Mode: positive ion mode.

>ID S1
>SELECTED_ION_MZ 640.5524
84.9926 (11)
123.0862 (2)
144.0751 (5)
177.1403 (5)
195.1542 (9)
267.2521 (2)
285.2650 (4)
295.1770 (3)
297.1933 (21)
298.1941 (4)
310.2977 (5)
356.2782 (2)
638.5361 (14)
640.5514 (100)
Formula: undetermined. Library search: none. Observed at 670 s.

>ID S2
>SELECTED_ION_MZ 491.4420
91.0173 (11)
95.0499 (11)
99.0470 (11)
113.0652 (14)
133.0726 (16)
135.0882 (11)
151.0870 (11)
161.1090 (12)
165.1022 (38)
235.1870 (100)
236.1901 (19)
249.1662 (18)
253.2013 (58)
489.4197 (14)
Small ions: 165.1022 C9H13N2O+, 151.0870 C8H11N2O+. Formula: undetermined. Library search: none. Observed at 647 s.

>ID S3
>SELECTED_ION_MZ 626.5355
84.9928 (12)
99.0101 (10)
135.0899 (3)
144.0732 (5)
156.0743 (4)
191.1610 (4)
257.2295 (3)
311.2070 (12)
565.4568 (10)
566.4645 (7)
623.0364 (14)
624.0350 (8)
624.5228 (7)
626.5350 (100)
Formula: undetermined. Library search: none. Observed at 675 s.

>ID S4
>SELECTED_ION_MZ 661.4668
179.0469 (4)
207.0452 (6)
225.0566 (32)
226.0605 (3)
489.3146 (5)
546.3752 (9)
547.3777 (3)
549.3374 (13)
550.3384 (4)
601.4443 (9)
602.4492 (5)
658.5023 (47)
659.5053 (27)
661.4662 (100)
Best ion formula, uncertain: C37H66NaO8+. Observed at 614 s.

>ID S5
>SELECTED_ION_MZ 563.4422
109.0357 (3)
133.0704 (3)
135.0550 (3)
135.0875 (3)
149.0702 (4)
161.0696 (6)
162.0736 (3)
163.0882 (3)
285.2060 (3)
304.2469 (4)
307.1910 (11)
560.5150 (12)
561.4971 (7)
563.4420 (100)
Formula: undetermined. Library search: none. Observed at 697 s.

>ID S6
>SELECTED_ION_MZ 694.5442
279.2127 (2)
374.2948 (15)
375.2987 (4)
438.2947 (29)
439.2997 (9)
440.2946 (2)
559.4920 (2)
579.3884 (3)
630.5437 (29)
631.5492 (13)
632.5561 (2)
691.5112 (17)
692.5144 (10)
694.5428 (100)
Likely inorganic or metal-containing ion. This scan alone may not settle the call. Observed at 644 s.

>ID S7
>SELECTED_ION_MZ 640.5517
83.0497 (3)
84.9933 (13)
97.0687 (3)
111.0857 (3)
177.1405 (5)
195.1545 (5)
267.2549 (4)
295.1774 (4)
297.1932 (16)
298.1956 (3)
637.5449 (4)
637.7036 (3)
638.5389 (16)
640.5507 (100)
Small ions: 83.0497 C5H7O+. Formula: undetermined. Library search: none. Observed at 703 s.

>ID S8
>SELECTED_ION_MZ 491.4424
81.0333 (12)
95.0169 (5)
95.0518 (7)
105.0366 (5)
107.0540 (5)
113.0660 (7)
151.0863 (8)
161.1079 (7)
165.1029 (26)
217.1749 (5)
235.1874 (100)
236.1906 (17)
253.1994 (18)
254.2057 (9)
Small ions: 151.0863 C8H11N2O+, 81.0333 C5H5O+. Formula: undetermined. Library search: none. Observed at 650 s.

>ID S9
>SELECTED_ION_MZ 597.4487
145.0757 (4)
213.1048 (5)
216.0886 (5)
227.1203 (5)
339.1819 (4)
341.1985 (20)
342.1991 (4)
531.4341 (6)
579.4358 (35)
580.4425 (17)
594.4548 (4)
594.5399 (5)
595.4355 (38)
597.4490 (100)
Mass differences fit H2O to 579.4358. Formula: undetermined. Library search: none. Observed at 616 s.

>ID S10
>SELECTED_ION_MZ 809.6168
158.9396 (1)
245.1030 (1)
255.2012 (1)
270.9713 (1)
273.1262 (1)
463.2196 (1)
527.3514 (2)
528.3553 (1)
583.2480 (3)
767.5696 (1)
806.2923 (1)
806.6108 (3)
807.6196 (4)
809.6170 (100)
Mass differences fit C3H6 to 767.5696. Formula: undetermined. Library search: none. Observed at 655 s.

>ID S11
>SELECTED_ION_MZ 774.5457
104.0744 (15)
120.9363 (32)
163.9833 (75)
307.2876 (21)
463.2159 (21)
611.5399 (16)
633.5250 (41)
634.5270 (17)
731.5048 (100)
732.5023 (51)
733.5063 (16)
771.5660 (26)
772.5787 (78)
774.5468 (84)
Best ion formula, uncertain: C45H77NO7P+. This scan alone may not settle the call. Observed at 654 s.

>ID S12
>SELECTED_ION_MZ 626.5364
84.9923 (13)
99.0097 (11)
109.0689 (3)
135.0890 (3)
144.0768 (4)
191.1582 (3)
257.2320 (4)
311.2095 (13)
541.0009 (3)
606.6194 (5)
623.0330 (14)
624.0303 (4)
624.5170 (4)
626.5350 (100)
Small ions: 144.0768 C5H10N3O2+. Formula: undetermined. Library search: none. Observed at 670 s.

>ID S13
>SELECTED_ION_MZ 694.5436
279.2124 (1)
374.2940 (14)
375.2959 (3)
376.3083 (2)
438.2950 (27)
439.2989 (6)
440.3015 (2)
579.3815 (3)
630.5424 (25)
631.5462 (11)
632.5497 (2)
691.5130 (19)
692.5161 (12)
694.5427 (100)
Likely inorganic or metal-containing ion. This scan alone may not settle the call. Observed at 641 s.

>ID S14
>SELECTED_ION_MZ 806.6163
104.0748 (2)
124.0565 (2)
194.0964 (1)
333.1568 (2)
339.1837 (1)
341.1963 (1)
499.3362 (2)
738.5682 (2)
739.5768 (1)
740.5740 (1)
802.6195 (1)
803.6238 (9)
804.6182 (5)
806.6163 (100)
Formula: undetermined. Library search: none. Observed at 631 s.

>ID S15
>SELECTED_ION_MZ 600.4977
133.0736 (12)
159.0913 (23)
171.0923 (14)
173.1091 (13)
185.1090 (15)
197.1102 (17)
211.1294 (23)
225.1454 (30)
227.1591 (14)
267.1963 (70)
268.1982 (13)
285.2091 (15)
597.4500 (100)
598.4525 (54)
Formula: undetermined. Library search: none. Observed at 621 s.

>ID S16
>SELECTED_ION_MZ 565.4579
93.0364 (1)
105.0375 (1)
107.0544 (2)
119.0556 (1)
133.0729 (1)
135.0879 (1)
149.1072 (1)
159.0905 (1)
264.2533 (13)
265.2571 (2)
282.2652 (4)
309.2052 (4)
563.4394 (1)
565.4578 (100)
Small ions: 149.1072 C9H13N2+. Formula: undetermined. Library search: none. Observed at 676 s.

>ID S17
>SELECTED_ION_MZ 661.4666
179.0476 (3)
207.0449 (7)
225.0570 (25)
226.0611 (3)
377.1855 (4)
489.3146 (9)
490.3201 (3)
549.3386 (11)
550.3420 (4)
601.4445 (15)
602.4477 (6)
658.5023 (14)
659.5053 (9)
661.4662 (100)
Best ion formula, uncertain: C37H66NaO8+. Observed at 611 s.

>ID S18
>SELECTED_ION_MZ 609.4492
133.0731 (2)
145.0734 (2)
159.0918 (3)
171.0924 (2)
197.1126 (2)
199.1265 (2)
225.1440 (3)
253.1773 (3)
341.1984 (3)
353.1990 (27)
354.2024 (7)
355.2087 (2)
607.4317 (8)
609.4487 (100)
Formula: undetermined. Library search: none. Observed at 624 s.

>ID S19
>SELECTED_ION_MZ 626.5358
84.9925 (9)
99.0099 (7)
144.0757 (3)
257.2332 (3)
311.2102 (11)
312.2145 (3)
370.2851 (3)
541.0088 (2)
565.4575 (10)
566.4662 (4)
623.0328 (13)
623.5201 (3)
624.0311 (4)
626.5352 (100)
Formula: undetermined. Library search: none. Observed at 673 s.

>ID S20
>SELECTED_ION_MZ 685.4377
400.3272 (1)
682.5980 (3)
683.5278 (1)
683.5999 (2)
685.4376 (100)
The ion is C42H63NaO4P+. Another ion of the same compound would help confirm this. Observed at 656 s.

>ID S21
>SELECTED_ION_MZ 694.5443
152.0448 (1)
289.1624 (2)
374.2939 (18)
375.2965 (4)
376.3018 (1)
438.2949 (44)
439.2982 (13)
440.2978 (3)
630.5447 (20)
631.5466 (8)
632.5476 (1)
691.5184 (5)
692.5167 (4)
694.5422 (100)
Likely inorganic or metal-containing ion. This scan alone may not settle the call. Observed at 646 s.

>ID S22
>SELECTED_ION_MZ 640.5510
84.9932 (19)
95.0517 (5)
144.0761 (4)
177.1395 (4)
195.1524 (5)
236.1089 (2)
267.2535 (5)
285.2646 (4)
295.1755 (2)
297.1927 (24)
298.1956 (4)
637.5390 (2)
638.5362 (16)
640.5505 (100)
Formula: undetermined. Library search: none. Observed at 705 s.

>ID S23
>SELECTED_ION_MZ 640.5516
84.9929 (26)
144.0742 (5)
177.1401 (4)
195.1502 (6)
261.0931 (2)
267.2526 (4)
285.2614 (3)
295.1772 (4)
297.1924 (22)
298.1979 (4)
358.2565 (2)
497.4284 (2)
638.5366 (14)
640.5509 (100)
Formula: undetermined. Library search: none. Observed at 708 s.

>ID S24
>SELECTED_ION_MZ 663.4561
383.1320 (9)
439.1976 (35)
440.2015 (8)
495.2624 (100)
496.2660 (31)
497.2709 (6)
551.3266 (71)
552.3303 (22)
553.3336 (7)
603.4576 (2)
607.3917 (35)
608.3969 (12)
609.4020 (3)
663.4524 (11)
The ion is C42H64O4P+. This scan alone may not settle the call. Observed at 660 s.

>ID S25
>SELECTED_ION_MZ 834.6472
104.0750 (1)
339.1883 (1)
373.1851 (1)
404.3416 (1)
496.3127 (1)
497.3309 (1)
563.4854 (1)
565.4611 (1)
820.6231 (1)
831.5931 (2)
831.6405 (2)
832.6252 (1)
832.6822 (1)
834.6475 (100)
Best ion formula, uncertain: C47H89NNaO9+. Another ion of the same compound would help confirm this. Observed at 672 s.

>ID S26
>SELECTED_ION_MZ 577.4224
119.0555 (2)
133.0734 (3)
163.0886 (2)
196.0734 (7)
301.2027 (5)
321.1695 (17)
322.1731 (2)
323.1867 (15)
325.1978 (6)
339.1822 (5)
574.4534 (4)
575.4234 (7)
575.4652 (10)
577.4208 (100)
Formula: undetermined. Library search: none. Observed at 616 s.

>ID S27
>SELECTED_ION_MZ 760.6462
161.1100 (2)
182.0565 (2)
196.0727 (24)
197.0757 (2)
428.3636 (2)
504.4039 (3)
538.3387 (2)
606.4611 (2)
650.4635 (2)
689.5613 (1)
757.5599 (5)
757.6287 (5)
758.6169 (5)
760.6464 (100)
Best ion formula, uncertain: C47H86NO6+. Observed at 675 s.
Peak formulas, by exact mass: 196.0727 C10H12O4+•; 504.4039 C31H54NO4+; 760.6464 precursor

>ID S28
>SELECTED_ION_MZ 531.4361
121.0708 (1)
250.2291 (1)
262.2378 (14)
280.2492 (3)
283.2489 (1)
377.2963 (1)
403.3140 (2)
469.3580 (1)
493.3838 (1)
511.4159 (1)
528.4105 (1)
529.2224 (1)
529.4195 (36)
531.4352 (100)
Candidate ion formulas, none certain: C29H59N2O6+ (42% of fragment height). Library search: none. Observed at 611 s.

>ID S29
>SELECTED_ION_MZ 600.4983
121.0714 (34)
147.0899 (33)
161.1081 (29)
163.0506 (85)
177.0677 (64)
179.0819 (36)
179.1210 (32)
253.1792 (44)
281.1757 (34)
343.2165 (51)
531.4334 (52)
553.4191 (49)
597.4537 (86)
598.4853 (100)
Formula: undetermined. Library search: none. Observed at 631 s.

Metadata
Source: Sarcophyton glaucum
Instrument: maXis
Study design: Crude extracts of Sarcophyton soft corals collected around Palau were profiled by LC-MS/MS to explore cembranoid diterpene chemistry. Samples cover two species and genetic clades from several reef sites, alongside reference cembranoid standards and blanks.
Sample: material: soft coral crude extract; latitude and longitude as deposited: 7.70 N, 134.56 E; strain: S. glaucum clade D; extract: dichloromethane-methanol (1:1); method: C18 reverse phase, ESI positive, maXis
Data set: Sarcophyton coral samples from Palau
MassIVE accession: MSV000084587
